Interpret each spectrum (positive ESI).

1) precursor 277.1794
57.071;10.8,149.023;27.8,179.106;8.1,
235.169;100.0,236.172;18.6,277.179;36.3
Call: Ion C17H25O3+, likely [M+H]+ of C17H24O3; structure open. Eluted at 1072 s.

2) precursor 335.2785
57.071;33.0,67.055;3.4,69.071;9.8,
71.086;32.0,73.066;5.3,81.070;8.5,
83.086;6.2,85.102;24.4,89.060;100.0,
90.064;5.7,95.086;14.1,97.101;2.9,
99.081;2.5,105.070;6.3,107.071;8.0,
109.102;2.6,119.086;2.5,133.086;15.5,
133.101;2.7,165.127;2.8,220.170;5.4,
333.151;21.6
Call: [M+H]+ of C18H38O5; a weak lead is 2-[2-[2-(2-decoxyethoxy)ethoxy]ethoxy]ethanol, CCCCCCCCCCOCCOCCOCCOCCO or something close to it. Likely class: Organooxygen compounds. Eluted at 1082 s.
Annotated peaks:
  57.071 C4H9+
  69.071 C5H9+
  71.086 C5H11+
  73.066 C4H9O+
  81.070 C6H9+
  83.086 C6H11+
  85.102 C6H13+
  95.086 C7H11+
  105.070 C8H9+
  107.071 C4H11O3+
Chance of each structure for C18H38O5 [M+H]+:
  2-[2-[2-(2-decoxyethoxy)ethoxy]ethoxy]ethanol, CCCCCCCCCCOCCOCCOCCOCCO (0.65)
  something else (0.35)

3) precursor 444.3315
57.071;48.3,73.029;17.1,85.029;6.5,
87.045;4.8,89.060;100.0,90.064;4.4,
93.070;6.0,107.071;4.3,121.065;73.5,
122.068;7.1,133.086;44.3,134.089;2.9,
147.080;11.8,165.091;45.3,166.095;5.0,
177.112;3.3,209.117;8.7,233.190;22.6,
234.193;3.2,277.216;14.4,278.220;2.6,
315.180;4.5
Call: Likely CC(C)(C)CC(C)(C)c1ccc(OCCOCCOCCOCCOCCO)cc1 (C24H42O6, [M+NH4]+). Likely class: Benzene and substituted derivatives. Eluted at 1080 s.
Annotated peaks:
  57.071 C4H9+
  73.029 C3H5O2+
  85.029 C4H5O2+
  87.045 C4H7O2+
  93.070 C7H9+
  107.071 C4H11O3+
  121.065 C8H9O+
  147.080 C10H11O+
  165.091 C10H13O2+
  315.180 C16H27O6+
Chance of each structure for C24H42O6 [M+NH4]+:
  CC(C)(C)CC(C)(C)c1ccc(OCCOCCOCCOCCOCCO)cc1 (0.74)
  something else (0.26)

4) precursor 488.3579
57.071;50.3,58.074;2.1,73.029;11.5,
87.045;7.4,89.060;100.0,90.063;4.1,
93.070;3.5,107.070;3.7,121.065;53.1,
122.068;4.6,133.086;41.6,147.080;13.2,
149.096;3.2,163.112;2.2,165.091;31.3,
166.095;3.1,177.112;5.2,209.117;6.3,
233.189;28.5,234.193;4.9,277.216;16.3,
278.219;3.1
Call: Likely CC(C)(C)CC(C)(C)c1ccc(OCCOCCOCCOCCOCCOCCO)cc1 (C26H46O7, [M+NH4]+). Likely class: Benzene and substituted derivatives. Eluted at 1078 s.
Annotated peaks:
  57.071 C4H9+
  73.029 C3H5O2+
  87.045 C4H7O2+
  121.065 C8H9O+
  147.080 C10H11O+
  165.091 C10H13O2+
Chance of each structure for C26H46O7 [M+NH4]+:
  CC(C)(C)CC(C)(C)c1ccc(OCCOCCOCCOCCOCCOCCO)cc1 (0.77)
  something else (0.23)

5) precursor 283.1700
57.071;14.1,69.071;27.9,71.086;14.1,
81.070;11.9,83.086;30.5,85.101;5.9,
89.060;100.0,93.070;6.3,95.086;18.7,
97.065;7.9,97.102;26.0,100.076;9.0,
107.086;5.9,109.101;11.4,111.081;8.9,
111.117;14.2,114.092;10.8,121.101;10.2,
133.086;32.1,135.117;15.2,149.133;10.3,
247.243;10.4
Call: Low-mass fragments fit 149.133 C11H17+, 135.117 C10H15+, 133.086 C6H13O3+, 111.117 C8H15+, 111.081 C7H11O+, 109.101 C8H13+, 107.086 C8H11+, 97.102 C7H13+, 97.065 C6H9O+, 95.086 C7H11+, 93.070 C7H9+, 89.060 C4H9O2+, 85.101 C6H13+, 83.086 C6H11+, 81.070 C6H9+, 71.086 C5H11+, 69.071 C5H9+. Possible markers: 133.086 (polyethylene glycol unit), 89.060 (polyethylene glycol unit). Eluted at 1071 s.

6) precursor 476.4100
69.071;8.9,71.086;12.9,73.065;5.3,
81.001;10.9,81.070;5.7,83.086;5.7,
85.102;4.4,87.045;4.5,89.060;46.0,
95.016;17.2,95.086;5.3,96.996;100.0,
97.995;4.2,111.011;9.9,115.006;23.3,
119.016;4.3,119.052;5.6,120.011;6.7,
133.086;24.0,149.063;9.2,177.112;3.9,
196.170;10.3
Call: Low-mass fragments fit 95.086 C7H11+, 89.060 C4H9O2+, 83.086 C6H11+, 81.070 C6H9+, 73.065 C4H9O+, 71.086 C5H11+, 69.071 C5H9+. Possible markers: 89.060 (polyethylene glycol unit). Eluted at 1087 s.

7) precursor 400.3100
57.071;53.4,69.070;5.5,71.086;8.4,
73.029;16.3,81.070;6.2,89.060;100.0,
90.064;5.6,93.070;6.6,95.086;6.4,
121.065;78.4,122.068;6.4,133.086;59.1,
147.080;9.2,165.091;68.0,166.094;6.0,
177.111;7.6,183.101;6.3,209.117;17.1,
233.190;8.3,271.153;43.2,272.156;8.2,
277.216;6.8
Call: Low-mass fragments fit 133.086 C6H13O3+, 121.065 C8H9O+, 95.086 C7H11+, 93.070 C7H9+, 89.060 C4H9O2+, 81.070 C6H9+, 73.029 C3H5O2+, 71.086 C5H11+, 69.070 C5H9+. Possible markers: 133.086 (polyethylene glycol unit), 89.060 (polyethylene glycol unit). Eluted at 1082 s.

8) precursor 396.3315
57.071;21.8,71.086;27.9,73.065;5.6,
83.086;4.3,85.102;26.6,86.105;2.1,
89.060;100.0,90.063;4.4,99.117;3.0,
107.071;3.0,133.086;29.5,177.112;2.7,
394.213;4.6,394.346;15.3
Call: [M+NH4]+ of C20H42O6; a weak lead is 2-[2-[2-[2-(2-decoxyethoxy)ethoxy]ethoxy]ethoxy]ethanol, CCCCCCCCCCOCCOCCOCCOCCOCCO or something close to it. Likely class: Organooxygen compounds. Eluted at 1079 s.
Annotated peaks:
  57.071 C4H9+
  71.086 C5H11+
  73.065 C4H9O+
  83.086 C6H11+
  85.102 C6H13+
  89.060 C4H9O2+
  133.086 C6H13O3+
Chance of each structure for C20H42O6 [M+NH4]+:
  2-[2-[2-[2-(2-decoxyethoxy)ethoxy]ethoxy]ethoxy]ethanol, CCCCCCCCCCOCCOCCOCCOCCOCCO (0.51)
  CCCCC(C)CCCCOCCOCCOCCOCCOCCO (0.06)
  CCCCCCC(C)CCOCCOCCOCCOCCOCCO (0.05)
  CC(C)CCCCCCCOCCOCCOCCOCCOCCO (0.04)
  CCCCCC(C)CCCOCCOCCOCCOCCOCCO (0.04)
  something else (0.30)

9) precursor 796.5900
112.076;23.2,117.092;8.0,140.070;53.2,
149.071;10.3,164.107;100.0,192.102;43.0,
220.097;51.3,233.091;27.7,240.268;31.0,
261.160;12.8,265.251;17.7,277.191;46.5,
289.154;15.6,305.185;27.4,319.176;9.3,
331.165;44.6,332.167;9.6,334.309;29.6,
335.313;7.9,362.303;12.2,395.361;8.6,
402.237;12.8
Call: Low-mass fragments fit 117.092 C6H13O2+, 112.076 C6H10NO+. Eluted at 1086 s.

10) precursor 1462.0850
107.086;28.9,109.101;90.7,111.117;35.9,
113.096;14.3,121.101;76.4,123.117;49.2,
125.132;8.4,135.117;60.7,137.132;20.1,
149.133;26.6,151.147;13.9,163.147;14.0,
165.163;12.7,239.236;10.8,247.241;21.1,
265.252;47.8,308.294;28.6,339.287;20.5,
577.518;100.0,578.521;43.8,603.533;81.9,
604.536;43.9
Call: Low-mass fragments fit 149.133 C11H17+, 123.117 C9H15+, 121.101 C9H13+, 113.096 C7H13O+, 111.117 C8H15+, 109.101 C8H13+, 107.086 C8H11+. Eluted at 1092 s.

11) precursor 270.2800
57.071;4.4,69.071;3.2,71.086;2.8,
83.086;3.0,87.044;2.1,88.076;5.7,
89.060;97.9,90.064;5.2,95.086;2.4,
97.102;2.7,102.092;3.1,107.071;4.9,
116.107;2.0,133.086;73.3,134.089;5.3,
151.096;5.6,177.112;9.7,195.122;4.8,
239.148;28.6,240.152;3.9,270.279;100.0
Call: Low-mass fragments fit 88.076 C4H10NO+. Eluted at 1088 s.

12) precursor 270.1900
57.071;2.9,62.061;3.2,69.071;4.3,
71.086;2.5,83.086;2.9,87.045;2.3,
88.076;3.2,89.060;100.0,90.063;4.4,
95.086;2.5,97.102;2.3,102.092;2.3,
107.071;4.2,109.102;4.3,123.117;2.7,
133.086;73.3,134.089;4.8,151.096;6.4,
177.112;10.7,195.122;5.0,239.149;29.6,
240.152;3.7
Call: [M+NH4]+ of C11H24O6; a weak lead is 2,5,8,11,14-Pentaoxahexadecan-16-ol, COCCOCCOCCOCCOCCO or something close to it. Likely class: Organooxygen compounds. Eluted at 1093 s.
Annotated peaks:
  69.071 C5H9+
  89.060 C4H9O2+
  107.071 C4H11O3+
  109.102 C8H13+
  133.086 C6H13O3+
  151.096 C6H15O4+
  177.112 C8H17O4+ (C3H11NO2 lost)
  195.122 C8H19O5+ (C3H9NO lost)
Chance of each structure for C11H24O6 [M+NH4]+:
  2,5,8,11,14-Pentaoxahexadecan-16-ol, COCCOCCOCCOCCOCCO (0.41)
  something else (0.59)

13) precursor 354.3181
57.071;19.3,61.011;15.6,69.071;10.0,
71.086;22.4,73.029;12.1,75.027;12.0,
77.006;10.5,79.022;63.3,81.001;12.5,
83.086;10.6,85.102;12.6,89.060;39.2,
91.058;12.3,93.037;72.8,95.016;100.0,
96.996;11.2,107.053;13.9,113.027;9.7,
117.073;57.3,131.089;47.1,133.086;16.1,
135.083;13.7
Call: Low-mass fragments fit 89.060 C4H9O2+, 85.102 C6H13+, 83.086 C6H11+, 73.029 C3H5O2+, 71.086 C5H11+, 69.071 C5H9+. Possible markers: 89.060 (polyethylene glycol unit). Eluted at 1088 s.

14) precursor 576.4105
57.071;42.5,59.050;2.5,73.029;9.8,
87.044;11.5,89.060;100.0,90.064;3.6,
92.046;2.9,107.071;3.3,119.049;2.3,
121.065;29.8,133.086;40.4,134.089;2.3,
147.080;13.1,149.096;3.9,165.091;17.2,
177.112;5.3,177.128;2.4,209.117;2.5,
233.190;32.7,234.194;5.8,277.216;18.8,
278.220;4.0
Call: Likely Anapoe-X-114, CC(C)(C)CC(C)(C)c1ccc(OCCOCCOCCOCCOCCOCCOCCOCCO)cc1 (C30H54O9, [M+NH4]+). Likely class: Benzene and substituted derivatives. Eluted at 1069 s.
Annotated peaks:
  57.071 C4H9+
  73.029 C3H5O2+
  87.044 C4H7O2+
  89.060 C4H9O2+
  121.065 C8H9O+
  133.086 C6H13O3+
  147.080 C10H11O+
  165.091 C10H13O2+
  177.112 C8H17O4+
Chance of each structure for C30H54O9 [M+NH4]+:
  Anapoe-X-114, CC(C)(C)CC(C)(C)c1ccc(OCCOCCOCCOCCOCCOCCOCCOCCO)cc1 (0.72)
  something else (0.28)

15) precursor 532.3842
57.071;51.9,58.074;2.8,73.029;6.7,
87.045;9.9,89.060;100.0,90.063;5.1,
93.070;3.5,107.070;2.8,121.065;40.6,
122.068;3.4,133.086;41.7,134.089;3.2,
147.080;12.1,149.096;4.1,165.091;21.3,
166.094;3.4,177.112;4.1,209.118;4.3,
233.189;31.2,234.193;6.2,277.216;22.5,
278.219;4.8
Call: Likely CC(C)(C)CC(C)(C)c1ccc(OCCOCCOCCOCCOCCOCCOCCO)cc1 (C28H50O8, [M+NH4]+). Likely class: Benzene and substituted derivatives. Eluted at 1076 s.
Annotated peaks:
  57.071 C4H9+
  73.029 C3H5O2+
  87.045 C4H7O2+
  121.065 C8H9O+
  147.080 C10H11O+
  149.096 C10H13O+
  165.091 C10H13O2+
  209.118 C12H17O3+
Chance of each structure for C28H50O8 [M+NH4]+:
  CC(C)(C)CC(C)(C)c1ccc(OCCOCCOCCOCCOCCOCCOCCO)cc1 (0.78)
  something else (0.22)

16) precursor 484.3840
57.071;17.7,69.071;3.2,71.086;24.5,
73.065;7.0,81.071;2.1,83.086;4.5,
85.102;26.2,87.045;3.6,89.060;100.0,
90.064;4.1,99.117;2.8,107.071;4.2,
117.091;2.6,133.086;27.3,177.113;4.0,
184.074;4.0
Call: [M+NH4]+ of C24H50O8; a weak lead is CCCCCCCCCCOCCOCCOCCOCCOCCOCCOCCO or something close to it. Likely class: Organooxygen compounds. Eluted at 1071 s.
Annotated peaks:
  57.071 C4H9+
  71.086 C5H11+
  73.065 C4H9O+
  83.086 C6H11+
  85.102 C6H13+
  89.060 C4H9O2+
  107.071 C4H11O3+
  133.086 C6H13O3+
Chance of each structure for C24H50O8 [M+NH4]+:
  CCCCCCCCCCOCCOCCOCCOCCOCCOCCOCCO (0.66)
  something else (0.34)

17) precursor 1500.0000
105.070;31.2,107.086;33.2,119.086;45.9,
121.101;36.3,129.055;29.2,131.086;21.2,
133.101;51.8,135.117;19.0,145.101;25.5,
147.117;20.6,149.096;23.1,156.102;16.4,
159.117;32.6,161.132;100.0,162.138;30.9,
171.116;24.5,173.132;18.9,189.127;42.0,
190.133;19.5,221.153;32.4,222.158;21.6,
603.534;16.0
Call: Ion formula probably C80H141N2O23+. The selected precursor is its M+2 isotope peak. Eluted at 1070 s.

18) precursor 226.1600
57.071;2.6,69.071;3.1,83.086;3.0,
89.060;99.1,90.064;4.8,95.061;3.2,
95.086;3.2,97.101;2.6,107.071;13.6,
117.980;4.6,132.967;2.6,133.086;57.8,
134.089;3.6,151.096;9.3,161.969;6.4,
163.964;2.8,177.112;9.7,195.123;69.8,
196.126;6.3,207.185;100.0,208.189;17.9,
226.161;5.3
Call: Not annotated. Eluted at 1083 s.

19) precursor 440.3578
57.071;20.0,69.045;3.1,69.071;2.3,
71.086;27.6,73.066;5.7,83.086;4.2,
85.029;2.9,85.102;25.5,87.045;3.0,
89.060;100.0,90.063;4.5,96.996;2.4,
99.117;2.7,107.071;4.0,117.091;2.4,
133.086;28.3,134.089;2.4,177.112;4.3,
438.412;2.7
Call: [M+NH4]+ of C22H46O7; a weak lead is CCCCCCCCCCOCCOCCOCCOCCOCCOCCO or something close to it. Likely class: Organooxygen compounds. Eluted at 1075 s.
Annotated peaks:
  57.071 C4H9+
  71.086 C5H11+
  73.066 C4H9O+
  83.086 C6H11+
  85.102 C6H13+
  89.060 C4H9O2+
  107.071 C4H11O3+
  133.086 C6H13O3+
  177.112 C8H17O4+
Chance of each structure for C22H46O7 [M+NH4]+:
  CCCCCCCCCCOCCOCCOCCOCCOCCOCCO (0.62)
  CC(C)CCCCCCCOCCOCCOCCOCCOCCOCCO (0.06)
  something else (0.32)

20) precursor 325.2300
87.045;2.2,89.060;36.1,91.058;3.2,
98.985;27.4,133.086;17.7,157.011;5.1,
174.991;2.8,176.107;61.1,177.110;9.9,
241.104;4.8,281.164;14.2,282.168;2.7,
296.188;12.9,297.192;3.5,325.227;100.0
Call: Low-mass fragments fit 89.060 C4H9O2+. Possible markers: 89.060 (polyethylene glycol unit). Eluted at 1091 s.

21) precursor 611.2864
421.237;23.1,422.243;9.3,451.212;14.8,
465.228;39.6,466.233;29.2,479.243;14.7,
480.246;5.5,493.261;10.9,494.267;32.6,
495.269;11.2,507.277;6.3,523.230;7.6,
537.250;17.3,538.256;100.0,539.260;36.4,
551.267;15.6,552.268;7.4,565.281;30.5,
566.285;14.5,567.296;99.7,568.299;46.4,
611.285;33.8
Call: Ion C35H39N4O6+, likely [M+H]+ of C35H38N4O6; structure open. Eluted at 1087 s.

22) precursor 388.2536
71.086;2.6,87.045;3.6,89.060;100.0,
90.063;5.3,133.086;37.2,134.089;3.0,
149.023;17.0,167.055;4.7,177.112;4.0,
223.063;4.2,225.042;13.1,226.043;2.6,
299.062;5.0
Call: Likely Octaethylene glycol, OCCOCCOCCOCCOCCOCCOCCOCCO (C16H34O9, [M+NH4]+). Likely class: Organooxygen compounds. Eluted at 1084 s.
Annotated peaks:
  89.060 C4H9O2+
  133.086 C6H13O3+
  149.023 C8H5O3+
  167.055 C5H11O6+
Chance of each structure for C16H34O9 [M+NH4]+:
  Octaethylene glycol, OCCOCCOCCOCCOCCOCCOCCOCCO (0.74)
  something else (0.26)

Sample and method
Organism: Theonella swinhoei
MS platform: Q Exactive
Study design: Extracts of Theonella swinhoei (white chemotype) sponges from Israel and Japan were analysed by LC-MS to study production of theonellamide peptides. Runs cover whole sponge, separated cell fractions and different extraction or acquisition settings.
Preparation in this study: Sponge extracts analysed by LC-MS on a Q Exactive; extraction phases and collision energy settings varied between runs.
Project: Theonella swinhoei (white chemotype)
